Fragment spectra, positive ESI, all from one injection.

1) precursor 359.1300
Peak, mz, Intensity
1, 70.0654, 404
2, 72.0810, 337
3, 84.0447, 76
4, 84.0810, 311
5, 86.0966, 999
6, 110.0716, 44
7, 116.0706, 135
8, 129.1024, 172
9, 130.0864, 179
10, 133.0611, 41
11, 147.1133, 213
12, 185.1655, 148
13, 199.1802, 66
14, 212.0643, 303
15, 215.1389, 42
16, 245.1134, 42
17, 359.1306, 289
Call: Fragments with one fitting formula: 147.1133 C6H15N2O2+, 130.0864 C6H12NO2+, 116.0706 C5H10NO2+, 86.0966 C5H12N+, 84.0810 C5H10N+, 84.0447 C4H6NO+, 72.0810 C4H10N+, 70.0654 C4H8N+. Commonly read as 86.0966 (leucine or isoleucine immonium), 84.0810 (lysine or pipecolate immonium), 70.0654 (proline immonium), though other structures fit. Formula candidates: C11H23N2O11+ (89% of fragment height). Retention 0.9 min.

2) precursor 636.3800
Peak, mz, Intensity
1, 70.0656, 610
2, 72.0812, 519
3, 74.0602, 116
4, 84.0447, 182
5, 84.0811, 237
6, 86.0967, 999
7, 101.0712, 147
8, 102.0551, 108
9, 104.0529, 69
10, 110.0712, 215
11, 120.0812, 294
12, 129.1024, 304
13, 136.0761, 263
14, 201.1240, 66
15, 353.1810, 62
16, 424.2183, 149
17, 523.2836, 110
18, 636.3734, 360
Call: Fragments with one fitting formula: 136.0761 C8H10NO+, 120.0812 C8H10N+, 110.0712 C5H8N3+, 86.0967 C5H12N+, 84.0811 C5H10N+, 84.0447 C4H6NO+, 72.0812 C4H10N+, 70.0656 C4H8N+. Commonly read as 136.0761 (tyrosine immonium), 120.0812 (phenylalanine immonium), 110.0712 (histidine immonium), though other structures fit. Retention 3.0 min.

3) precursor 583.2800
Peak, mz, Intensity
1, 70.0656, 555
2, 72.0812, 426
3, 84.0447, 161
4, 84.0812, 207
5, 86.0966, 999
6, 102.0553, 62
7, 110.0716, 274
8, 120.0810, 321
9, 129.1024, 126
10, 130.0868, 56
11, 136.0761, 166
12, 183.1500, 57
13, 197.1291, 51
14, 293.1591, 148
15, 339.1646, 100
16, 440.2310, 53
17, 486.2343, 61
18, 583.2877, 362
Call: Fragments with one fitting formula: 136.0761 C8H10NO+, 120.0810 C8H10N+, 110.0716 C5H8N3+, 86.0966 C5H12N+, 84.0812 C5H10N+, 84.0447 C4H6NO+, 72.0812 C4H10N+, 70.0656 C4H8N+. Commonly read as 136.0761 (tyrosine immonium), 120.0810 (phenylalanine immonium), 110.0716 (histidine immonium), though other structures fit. Retention 3.1 min.

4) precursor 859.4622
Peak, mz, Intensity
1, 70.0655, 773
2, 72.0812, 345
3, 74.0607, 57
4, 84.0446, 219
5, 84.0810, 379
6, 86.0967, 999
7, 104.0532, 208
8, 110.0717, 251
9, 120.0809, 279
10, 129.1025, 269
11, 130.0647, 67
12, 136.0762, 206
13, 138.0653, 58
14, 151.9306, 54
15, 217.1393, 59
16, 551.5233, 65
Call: Fragments with one fitting formula: 136.0762 C8H10NO+, 120.0809 C8H10N+, 110.0717 C5H8N3+, 86.0967 C5H12N+, 84.0810 C5H10N+, 84.0446 C4H6NO+, 72.0812 C4H10N+, 70.0655 C4H8N+. Commonly read as 136.0762 (tyrosine immonium), 120.0809 (phenylalanine immonium), 110.0717 (histidine immonium), though other structures fit. Retention 3.8 min.

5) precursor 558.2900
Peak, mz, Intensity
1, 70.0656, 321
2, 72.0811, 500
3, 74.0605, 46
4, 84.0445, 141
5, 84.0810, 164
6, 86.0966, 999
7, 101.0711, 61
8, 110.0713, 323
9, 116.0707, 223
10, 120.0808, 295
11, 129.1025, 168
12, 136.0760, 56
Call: Fragments with one fitting formula: 120.0808 C8H10N+, 116.0707 C5H10NO2+, 110.0713 C5H8N3+, 86.0966 C5H12N+, 84.0810 C5H10N+, 84.0445 C4H6NO+, 72.0811 C4H10N+, 70.0656 C4H8N+. Commonly read as 120.0808 (phenylalanine immonium), 110.0713 (histidine immonium), 86.0966 (leucine or isoleucine immonium), though other structures fit. Retention 3.9 min.

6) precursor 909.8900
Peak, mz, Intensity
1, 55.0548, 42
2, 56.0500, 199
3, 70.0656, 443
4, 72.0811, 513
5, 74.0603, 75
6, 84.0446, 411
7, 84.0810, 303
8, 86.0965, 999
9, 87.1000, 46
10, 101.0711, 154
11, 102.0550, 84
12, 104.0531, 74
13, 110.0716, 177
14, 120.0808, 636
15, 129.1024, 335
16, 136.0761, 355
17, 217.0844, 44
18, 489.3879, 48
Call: Fragments with one fitting formula: 136.0761 C8H10NO+, 120.0808 C8H10N+, 86.0965 C5H12N+, 84.0810 C5H10N+, 84.0446 C4H6NO+, 72.0811 C4H10N+, 70.0656 C4H8N+, 56.0500 C3H6N+. Commonly read as 136.0761 (tyrosine immonium), 120.0808 (phenylalanine immonium), 86.0965 (leucine or isoleucine immonium), though other structures fit. Retention 5.4 min.

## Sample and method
Source: Mus musculus
MS platform: Q Exactive
Study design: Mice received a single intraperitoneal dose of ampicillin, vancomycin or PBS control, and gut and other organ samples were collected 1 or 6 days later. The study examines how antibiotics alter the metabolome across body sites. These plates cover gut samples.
Material: caecum
Method: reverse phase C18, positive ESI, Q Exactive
Extract: methanol-water (1:1)
Study: ABX 3D Mouse Plates 1-16
Keywords: 3DMouse
